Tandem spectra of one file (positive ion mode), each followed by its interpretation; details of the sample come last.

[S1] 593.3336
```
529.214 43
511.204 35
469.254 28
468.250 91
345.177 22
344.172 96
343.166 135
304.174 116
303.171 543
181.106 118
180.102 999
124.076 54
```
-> [M+H]+ of C33H44N4O6; best candidate, uncertain: Urobilinogen, CCC1=C(C)C(Cc2[nH]c(Cc3[nH]c(CC4NC(=O)C(C)=C4CC)c(C)c3CCC(=O)O)c(CCC(=O)O)c2C)NC1=O. Class: Tetrapyrroles and derivatives. Retention 5.7 min.
Ranked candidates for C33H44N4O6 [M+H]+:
65% Urobilinogen, CCC1=C(C)C(Cc2[nH]c(Cc3[nH]c(CC4NC(=O)C(C)=C4CC)c(C)c3CCC(=O)O)c(CCC(=O)O)c2C)NC1=O
6% CCC1=C(C)C(Cc2[nH]c(Cc3[nH]c(CC4NC(=O)C(CC)=C4C)c(C)c3CCC(=O)O)c(CCC(=O)O)c2C)NC1=O
29% none of these
Peak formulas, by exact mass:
124.076: C7H10NO+
180.102: C10H14NO2+
303.171: C17H23N2O3+
343.166: C19H23N2O4+
468.250: C26H34N3O5+ (C7H11NO lost)

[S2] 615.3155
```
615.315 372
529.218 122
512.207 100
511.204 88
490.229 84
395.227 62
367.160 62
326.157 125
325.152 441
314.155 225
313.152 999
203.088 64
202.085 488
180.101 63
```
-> [M+Na]+ of C33H44N4O6; best candidate, uncertain: Urobilinogen, CCC1=C(C)C(Cc2[nH]c(Cc3[nH]c(CC4NC(=O)C(C)=C4CC)c(C)c3CCC(=O)O)c(CCC(=O)O)c2C)NC1=O. Class: Tetrapyrroles and derivatives. Retention 5.7 min.
Ranked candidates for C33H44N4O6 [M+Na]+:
64% Urobilinogen, CCC1=C(C)C(Cc2[nH]c(Cc3[nH]c(CC4NC(=O)C(C)=C4CC)c(C)c3CCC(=O)O)c(CCC(=O)O)c2C)NC1=O
9% CCC1=C(C)C(Cc2[nH]c(Cc3[nH]c(CC4NC(=O)C(CC)=C4C)c(C)c3CCC(=O)O)c(CCC(=O)O)c2C)NC1=O
27% none of these
Peak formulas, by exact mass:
180.101: C8H15NNaO2+
202.085: C10H13NNaO2+
367.160: C14H24N4NaO6+
395.227: C17H32N4NaO5+
512.207: C29H31NNaO6+ (C4H13N3 lost)
615.315: C33H44N4NaO6+ precursor

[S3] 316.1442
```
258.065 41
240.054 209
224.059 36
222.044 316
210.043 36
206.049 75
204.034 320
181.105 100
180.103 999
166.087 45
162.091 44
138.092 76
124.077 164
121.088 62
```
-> Reads as calcium adduct ion (CaC13H26NO5+). Retention 5.7 min.

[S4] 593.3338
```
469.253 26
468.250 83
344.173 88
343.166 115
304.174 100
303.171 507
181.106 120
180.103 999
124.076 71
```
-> [M+H]+ of C33H44N4O6; best candidate, uncertain: Urobilinogen, CCC1=C(C)C(Cc2[nH]c(Cc3[nH]c(CC4NC(=O)C(C)=C4CC)c(C)c3CCC(=O)O)c(CCC(=O)O)c2C)NC1=O. Class: Tetrapyrroles and derivatives. Retention 5.8 min.
Ranked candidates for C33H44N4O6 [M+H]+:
69% Urobilinogen, CCC1=C(C)C(Cc2[nH]c(Cc3[nH]c(CC4NC(=O)C(C)=C4CC)c(C)c3CCC(=O)O)c(CCC(=O)O)c2C)NC1=O
6% CCC1=C(C)C(Cc2[nH]c(Cc3[nH]c(CC4NC(=O)C(CC)=C4C)c(C)c3CCC(=O)O)c(CCC(=O)O)c2C)NC1=O
25% none of these
Peak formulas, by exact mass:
124.076: C7H10NO+
180.103: C10H14NO2+
303.171: C17H23N2O3+
343.166: C19H23N2O4+
468.250: C26H34N3O5+ (C7H11NO lost)

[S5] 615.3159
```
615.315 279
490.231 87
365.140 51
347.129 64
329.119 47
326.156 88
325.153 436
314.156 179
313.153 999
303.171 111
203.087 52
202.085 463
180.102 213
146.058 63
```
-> [M+Na]+ of C33H44N4O6; best candidate, uncertain: Urobilinogen, CCC1=C(C)C(Cc2[nH]c(Cc3[nH]c(CC4NC(=O)C(C)=C4CC)c(C)c3CCC(=O)O)c(CCC(=O)O)c2C)NC1=O. Class: Tetrapyrroles and derivatives. Retention 5.8 min.
Ranked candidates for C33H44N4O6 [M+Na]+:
55% Urobilinogen, CCC1=C(C)C(Cc2[nH]c(Cc3[nH]c(CC4NC(=O)C(C)=C4CC)c(C)c3CCC(=O)O)c(CCC(=O)O)c2C)NC1=O
16% CCC1=C(C)C(Cc2[nH]c(Cc3[nH]c(CC4NC(=O)C(CC)=C4C)c(C)c3CCC(=O)O)c(CCC(=O)O)c2C)NC1=O
29% none of these
Peak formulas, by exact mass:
146.058: C7H9NNaO+
180.102: C10H14NO2+
202.085: C10H13NNaO2+
303.171: C17H23N2O3+
313.153: C16H22N2NaO3+
325.153: C17H22N2NaO3+
329.119: C22H17O3+
347.129: C22H19O4+
365.140: C22H21O5+
615.315: C33H44N4NaO6+ precursor

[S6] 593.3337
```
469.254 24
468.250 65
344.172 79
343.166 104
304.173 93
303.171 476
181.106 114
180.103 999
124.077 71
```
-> [M+H]+ of C33H44N4O6; best candidate, uncertain: Urobilinogen, CCC1=C(C)C(Cc2[nH]c(Cc3[nH]c(CC4NC(=O)C(C)=C4CC)c(C)c3CCC(=O)O)c(CCC(=O)O)c2C)NC1=O. Retention 5.8 min.
Ranked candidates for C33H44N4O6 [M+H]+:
69% Urobilinogen, CCC1=C(C)C(Cc2[nH]c(Cc3[nH]c(CC4NC(=O)C(C)=C4CC)c(C)c3CCC(=O)O)c(CCC(=O)O)c2C)NC1=O
6% CCC1=C(C)C(Cc2[nH]c(Cc3[nH]c(CC4NC(=O)C(CC)=C4C)c(C)c3CCC(=O)O)c(CCC(=O)O)c2C)NC1=O
25% none of these
Peak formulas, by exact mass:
124.077: C7H10NO+
180.103: C10H14NO2+
303.171: C17H23N2O3+
343.166: C19H23N2O4+
468.250: C26H34N3O5+ (C7H11NO lost)

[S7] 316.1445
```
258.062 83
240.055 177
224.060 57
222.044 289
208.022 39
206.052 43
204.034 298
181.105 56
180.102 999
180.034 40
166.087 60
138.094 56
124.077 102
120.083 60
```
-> Reads as calcium adduct ion (CaC13H26NO5+). Retention 5.8 min.

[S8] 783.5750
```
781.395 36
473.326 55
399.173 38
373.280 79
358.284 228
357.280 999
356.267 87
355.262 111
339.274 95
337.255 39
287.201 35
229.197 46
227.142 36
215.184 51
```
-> Tentatively CC(CCC(=O)O)C1CCC2C3C(O)CC4CC(OC(=O)CCC(C)C5CCC6C7C(O)CC8CC(O)CCC8(C)C7CC(O)C56C)CCC4(C)C3CCC12C or a related isomer (C48H78O8, [M+H]+). This scan alone may not settle the call. Retention 6.5 min.
Ranked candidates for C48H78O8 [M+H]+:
28% CC(CCC(=O)O)C1CCC2C3C(O)CC4CC(OC(=O)CCC(C)C5CCC6C7C(O)CC8CC(O)CCC8(C)C7CC(O)C56C)CCC4(C)C3CCC12C
15% CC(CCC(=O)OC1CCC2(C)C(C1)CC(O)C1C2CC(O)C2(C)C(C(C)CCC(=O)O)CCC12)C1CCC2C3CCC4CC(O)CCC4(C)C3CC(O)C12C
11% CC(CCC(=O)OC(=O)CCC(C)C1CCC2C3C(O)CC4CC(O)CCC4(C)C3CC(O)C12C)C1CCC2C3C(O)CC4CC(O)CCC4(C)C3CCC12C
10% CC(CCC(=O)OC1CCC2(C)C(C1)CC(O)C1C2CC(O)C2(C)C(C(C)CCC(=O)O)CCC12)C1CCC2C3C(O)CC4CC(O)CCC4(C)C3CCC12C
36% none of these
Peak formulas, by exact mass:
357.280: C24H37O2+
473.326: C29H45O5+

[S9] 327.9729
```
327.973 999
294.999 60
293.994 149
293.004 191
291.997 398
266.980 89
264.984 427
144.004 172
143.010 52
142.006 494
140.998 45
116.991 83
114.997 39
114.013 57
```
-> C9H6Cl2F6NO+; most likely C9H5Cl2F6NO as [M+H]+. No structure assigned. Retention 6.8 min.
Ranked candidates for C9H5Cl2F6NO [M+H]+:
48% 2,5-dichloro-4-(1,1,2,3,3,3-hexafluoropropoxy)aniline, Nc1cc(Cl)c(OC(F)(F)C(F)C(F)(F)F)cc1Cl
3% Nc1c(Cl)cc(OC(F)(F)C(F)C(F)(F)F)cc1Cl (in silico)
49% none of these
Peak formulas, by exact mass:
114.013: C2H6ClFNO+
142.006: C6H5ClNO+ (C3HClF6 lost)
144.004: C3H5ClF2NO+ (C6HClF4 lost)
291.997: C9H5ClF6NO+ (HCl lost)
293.004: C9H6ClF6NO+•
327.973: C9H6Cl2F6NO+ precursor

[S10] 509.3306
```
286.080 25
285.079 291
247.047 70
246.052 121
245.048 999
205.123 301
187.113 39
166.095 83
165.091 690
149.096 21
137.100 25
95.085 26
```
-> C29H49O5S+; most likely C29H48O5S as [M+H]+. No structure assigned. Retention 7.0 min.
Ranked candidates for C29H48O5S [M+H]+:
10% Cc1c(C)c2c(c(C)c1OS(=O)(=O)O)CCC(C)(C=CCC(C)CCCC(C)CCCC(C)C)O2 (in silico)
90% none of these
Peak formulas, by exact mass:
165.091: C10H13O2+
205.123: C13H17O2+
245.048: C10H13O5S+

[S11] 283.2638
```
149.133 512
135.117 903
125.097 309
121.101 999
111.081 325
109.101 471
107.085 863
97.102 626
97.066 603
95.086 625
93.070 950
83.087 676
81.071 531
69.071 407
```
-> C18H35O2+; most likely C18H34O2 as [M+H]+. No structure assigned. Class: Fatty Acyls. Retention 7.5 min.
Peak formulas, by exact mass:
69.071: C5H9+
81.071: C6H9+
83.087: C6H11+
93.070: C7H9+ (C11H26O2 lost)
95.086: C7H11+ (C11H24O2 lost)
97.066: C6H9O+ (C12H26O lost)
97.102: C7H13+ (C11H22O2 lost)
107.085: C8H11+ (C10H24O2 lost)
109.101: C8H13+ (C10H22O2 lost)
111.081: C7H11O+ (C11H24O lost)
121.101: C9H13+ (C9H22O2 lost)
125.097: C8H13O+ (C10H22O lost)
135.117: C10H15+ (C8H20O2 lost)
149.133: C11H17+ (C7H18O2 lost)

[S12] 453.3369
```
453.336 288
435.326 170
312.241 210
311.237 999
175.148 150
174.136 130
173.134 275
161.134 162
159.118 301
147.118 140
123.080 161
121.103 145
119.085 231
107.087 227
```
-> C30H45O3+; most likely C30H44O3 as [M+H]+. No structure assigned. Class: Prenol lipids. Retention 7.6 min.
Ranked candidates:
9% CC(=CCCC(CO)C1CCC2(C)C3=C(CCC12C)C1(C)CCC(=O)C(C)(C)C1CC3)C(=O)O as [M+H-H2O]+
7% CC(=CC=CC(C)C1CCC2(C)C3CCC4C(C)(C)C(=O)CCC45CC35CCC12C)C(=O)O as [M+H]+
7% Ganodermalactone X, CC1=CCC(C(C)C2CCC3(C)C4=C(CCC23C)C2(C)CCC(=O)C(C)(C)C2CC4)OC1=O as [M+H]+
77% none of these
Peak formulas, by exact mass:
107.087: C8H11+
119.085: C9H11+
123.080: C8H11O+
147.118: C11H15+
159.118: C12H15+
173.134: C13H17+
311.237: C22H31O+ (C8H14O2 lost)
435.326: C30H43O2+ (H2O lost)
453.336: C30H45O3+ precursor

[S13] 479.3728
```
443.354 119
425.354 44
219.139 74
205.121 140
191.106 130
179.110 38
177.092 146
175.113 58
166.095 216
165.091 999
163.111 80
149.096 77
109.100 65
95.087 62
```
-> Tentative composition C29H51O5+. This ion alone may not settle the call. Retention 7.6 min.
Peak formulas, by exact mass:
149.096: C10H13O+
165.091: C10H13O2+
175.113: C12H15O+
177.092: C11H13O2+
191.106: C12H15O2+
219.139: C14H19O2+
443.354: C29H47O3+ (2 H2O lost)

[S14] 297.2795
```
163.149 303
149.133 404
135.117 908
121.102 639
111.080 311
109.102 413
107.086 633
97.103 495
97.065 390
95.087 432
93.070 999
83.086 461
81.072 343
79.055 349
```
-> C19H37O2+; most likely C19H36O2 as [M+H]+. No structure assigned. Class: Fatty Acyls. Retention 8.4 min.
Peak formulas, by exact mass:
79.055: C6H7+
83.086: C6H11+
93.070: C7H9+
95.087: C7H11+
97.065: C6H9O+
107.086: C8H11+ (C11H26O2 lost)
109.102: C8H13+ (C11H24O2 lost)
111.080: C7H11O+ (C12H26O lost)
121.102: C9H13+ (C10H24O2 lost)
135.117: C10H15+ (C9H22O2 lost)
149.133: C11H17+ (C8H20O2 lost)
163.149: C12H19+ (C7H18O2 lost)

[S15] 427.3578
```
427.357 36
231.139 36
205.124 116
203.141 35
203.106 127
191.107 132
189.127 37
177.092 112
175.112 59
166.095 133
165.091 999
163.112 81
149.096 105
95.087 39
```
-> C29H47O2+; most likely C29H46O2 as [M+H]+. No structure assigned. Class: Prenol lipids. This scan alone may not settle the call. Retention 8.5 min.
Ranked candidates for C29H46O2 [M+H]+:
30% CC(C)=CCCC(C)=CCCC(C)CCCC1(C)CCc2c(C)c(O)c(C)c(C)c2O1
5% CC(C)=CCCC(C)=CCCC(C)=CCCC(C)CCc1c(C)c(O)c(C)c(C)c1O
65% none of these
Peak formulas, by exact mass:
149.096: C10H13O+
163.112: C11H15O+
165.091: C10H13O2+
175.112: C12H15O+
177.092: C11H13O2+
191.107: C12H15O2+
427.357: C29H47O2+ precursor

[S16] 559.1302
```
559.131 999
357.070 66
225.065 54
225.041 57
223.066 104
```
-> Reads as siloxane background ion. This scan alone may not settle the call. Retention 8.7 min.

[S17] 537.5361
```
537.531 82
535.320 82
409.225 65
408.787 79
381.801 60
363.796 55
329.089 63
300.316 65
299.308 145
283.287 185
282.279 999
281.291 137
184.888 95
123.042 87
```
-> Tentatively N-[2-(hexadecanoylamino)ethyl]hexadecanamide, CCCCCCCCCCCCCCCC(=O)NCCNC(=O)CCCCCCCCCCCCCCC or a related isomer (C34H68N2O2, [M+H]+). Class: Fatty Acyls. This scan alone may not settle the call. Retention 9.8 min.
Ranked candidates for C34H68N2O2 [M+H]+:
59% N-[2-(hexadecanoylamino)ethyl]hexadecanamide, CCCCCCCCCCCCCCCC(=O)NCCNC(=O)CCCCCCCCCCCCCCC
41% none of these
Peak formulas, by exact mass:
282.279: C18H36NO+
537.531: C34H69N2O2+ precursor

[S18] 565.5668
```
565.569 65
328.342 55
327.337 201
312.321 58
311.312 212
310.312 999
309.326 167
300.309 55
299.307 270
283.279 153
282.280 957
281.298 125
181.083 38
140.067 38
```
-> Tentative composition C36H73N2O2+. This spectrum alone may not be enough to confirm it. Retention 10.3 min.
Ranked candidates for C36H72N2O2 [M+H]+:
11% N-[2-(hexadecanoylamino)ethyl]octadecanamide, CCCCCCCCCCCCCCCCCC(=O)NCCNC(=O)CCCCCCCCCCCCCCC
5% CCCCCCCCCCCCCCCC(=O)NCCN(CC)C(=O)CCCCCCCCCCCCCCC (in silico)
84% none of these
Peak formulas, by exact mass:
282.280: C18H36NO+
299.307: C18H39N2O+
309.326: C20H41N2+
310.312: C20H40NO+
327.337: C20H43N2O+
565.569: C36H73N2O2+ precursor

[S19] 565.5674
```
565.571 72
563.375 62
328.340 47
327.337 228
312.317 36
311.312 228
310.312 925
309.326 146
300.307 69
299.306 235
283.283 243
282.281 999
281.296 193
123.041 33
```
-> Likely N-[2-(hexadecanoylamino)ethyl]octadecanamide, CCCCCCCCCCCCCCCCCC(=O)NCCNC(=O)CCCCCCCCCCCCCCC or a close isomer (C36H72N2O2, [M+H]+). Class: Fatty Acyls. Retention 10.3 min.
Ranked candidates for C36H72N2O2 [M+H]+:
73% N-[2-(hexadecanoylamino)ethyl]octadecanamide, CCCCCCCCCCCCCCCCCC(=O)NCCNC(=O)CCCCCCCCCCCCCCC
27% none of these
Peak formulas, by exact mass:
281.296: C18H37N2+
282.281: C18H36NO+
299.306: C18H39N2O+
310.312: C20H40NO+
327.337: C20H43N2O+
565.571: C36H73N2O2+ precursor

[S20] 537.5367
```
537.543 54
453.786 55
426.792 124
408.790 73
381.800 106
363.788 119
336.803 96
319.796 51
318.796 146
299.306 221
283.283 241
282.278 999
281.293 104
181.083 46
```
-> Tentative composition C34H69N2O2+. This scan alone may not settle the call. Retention 10.3 min.

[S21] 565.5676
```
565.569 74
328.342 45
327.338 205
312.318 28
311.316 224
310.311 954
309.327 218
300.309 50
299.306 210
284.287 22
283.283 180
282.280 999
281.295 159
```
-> Likely N-[2-(hexadecanoylamino)ethyl]octadecanamide, CCCCCCCCCCCCCCCCCC(=O)NCCNC(=O)CCCCCCCCCCCCCCC or a close isomer (C36H72N2O2, [M+H]+). Class: Fatty Acyls. Retention 10.4 min.
Ranked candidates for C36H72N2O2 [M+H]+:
73% N-[2-(hexadecanoylamino)ethyl]octadecanamide, CCCCCCCCCCCCCCCCCC(=O)NCCNC(=O)CCCCCCCCCCCCCCC
27% none of these
Peak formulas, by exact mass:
281.295: C18H37N2+
282.280: C18H36NO+
299.306: C18H39N2O+
309.327: C20H41N2+
310.311: C20H40NO+
327.338: C20H43N2O+
565.569: C36H73N2O2+ precursor

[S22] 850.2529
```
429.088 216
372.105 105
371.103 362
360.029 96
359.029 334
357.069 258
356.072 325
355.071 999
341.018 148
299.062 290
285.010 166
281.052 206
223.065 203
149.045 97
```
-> Small ions: 149.045 C5H9O5+. Retention 10.6 min.

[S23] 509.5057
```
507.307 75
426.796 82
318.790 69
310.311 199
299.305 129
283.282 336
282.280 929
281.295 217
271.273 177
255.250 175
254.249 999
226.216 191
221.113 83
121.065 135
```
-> C32H65N2O2+; most likely C32H64N2O2 as [M+H]+. No structure assigned. This scan alone may not settle the call. Retention 10.9 min.
Ranked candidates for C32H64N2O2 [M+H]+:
47% N-[2-(tetradecanoylamino)ethyl]hexadecanamide, CCCCCCCCCCCCCCCC(=O)NCCNC(=O)CCCCCCCCCCCCC
53% none of these
Peak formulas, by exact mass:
121.065: C8H9O+
254.249: C16H32NO+
281.295: C18H37N2+
282.280: C18H36NO+
310.311: C20H40NO+ (C12H25NO lost)

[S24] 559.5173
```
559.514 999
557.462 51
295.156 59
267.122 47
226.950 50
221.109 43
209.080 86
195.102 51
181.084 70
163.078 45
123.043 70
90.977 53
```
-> Reads as inorganic or metal-containing ion. This scan alone may not settle the call. Retention 11.6 min.

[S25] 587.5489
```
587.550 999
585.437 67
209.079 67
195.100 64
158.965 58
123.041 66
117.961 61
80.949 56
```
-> Reads as inorganic or metal-containing ion. This scan alone may not settle the call. Retention 11.6 min.

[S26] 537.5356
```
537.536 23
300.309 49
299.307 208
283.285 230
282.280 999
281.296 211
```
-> Tentatively N-[2-(hexadecanoylamino)ethyl]hexadecanamide, CCCCCCCCCCCCCCCC(=O)NCCNC(=O)CCCCCCCCCCCCCCC or a related isomer (C34H68N2O2, [M+H]+). Class: Fatty Acyls. Retention 11.7 min.
Ranked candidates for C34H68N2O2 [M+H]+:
68% N-[2-(hexadecanoylamino)ethyl]hexadecanamide, CCCCCCCCCCCCCCCC(=O)NCCNC(=O)CCCCCCCCCCCCCCC
32% none of these
Peak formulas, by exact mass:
281.296: C18H37N2+
282.280: C18H36NO+
299.307: C18H39N2O+
537.536: C34H69N2O2+ precursor

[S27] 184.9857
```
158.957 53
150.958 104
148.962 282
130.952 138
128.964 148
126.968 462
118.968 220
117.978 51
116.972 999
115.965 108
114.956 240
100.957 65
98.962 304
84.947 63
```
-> Reads as inorganic or metal-containing ion. Retention 12.3 min.

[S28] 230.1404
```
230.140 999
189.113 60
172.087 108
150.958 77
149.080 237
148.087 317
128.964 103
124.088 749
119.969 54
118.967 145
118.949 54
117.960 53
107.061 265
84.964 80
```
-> Tentative composition C12H16N5+. This scan alone may not settle the call. Retention 12.3 min.
Peak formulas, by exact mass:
107.061: C6H7N2+ (C6H9N3 lost)
124.088: C6H10N3+ (C6H6N2 lost)
148.087: C8H10N3+ (C4H6N2 lost)
172.087: C10H10N3+ (C2H6N2 lost)
189.113: C10H13N4+ (C2H3N lost)
230.140: C12H16N5+ precursor

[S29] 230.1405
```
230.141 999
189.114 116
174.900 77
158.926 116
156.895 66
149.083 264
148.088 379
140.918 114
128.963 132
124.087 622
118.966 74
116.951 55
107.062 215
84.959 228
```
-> Tentative composition C12H16N5+. This scan alone may not settle the call. Retention 12.3 min.
Peak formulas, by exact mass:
124.087: C6H10N3+ (C6H6N2 lost)
148.088: C8H10N3+ (C4H6N2 lost)
149.083: C7H9N4+ (C5H7N lost)
189.114: C10H13N4+ (C2H3N lost)
230.141: C12H16N5+ precursor

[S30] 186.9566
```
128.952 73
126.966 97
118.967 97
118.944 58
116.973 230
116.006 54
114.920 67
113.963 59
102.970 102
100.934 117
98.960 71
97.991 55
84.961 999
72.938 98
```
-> Reads as inorganic or metal-containing ion. Retention 12.4 min.

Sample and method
Organism: Acinonyx jubatus
Acquired on: maXis
Preparation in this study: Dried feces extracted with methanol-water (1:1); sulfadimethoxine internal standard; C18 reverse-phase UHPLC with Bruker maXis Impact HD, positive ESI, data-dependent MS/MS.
Sample: time: Pre-transition; treatment: diet change to new meat diet; material: feces; health: healthy; method: C18 positive ESI maXis
Project: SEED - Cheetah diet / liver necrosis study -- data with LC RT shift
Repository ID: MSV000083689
